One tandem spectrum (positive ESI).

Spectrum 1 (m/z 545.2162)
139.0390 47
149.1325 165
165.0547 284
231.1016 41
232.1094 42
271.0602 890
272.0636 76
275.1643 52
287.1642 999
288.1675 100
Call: Best ion formula, uncertain: C32H33O8+. This scan alone may not settle the call. Elutes at 409 s.
Peak assignments: 287.1642 C18H23O3+ | 275.1643 C17H23O3+ | 271.0602 C15H11O5+ | 231.1016 C14H15O3+ | 165.0547 C9H9O3+ | 149.1325 C11H17+ | 139.0390 C7H7O3+

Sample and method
Species: Alternaria
Acquired on: Q Exactive
Time: 3 weeks
Extract: ethyl acetate
Method: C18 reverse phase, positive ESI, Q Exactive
Material: fungal culture extract
Study: Chemical and Genetic Fungal Diversity
MassIVE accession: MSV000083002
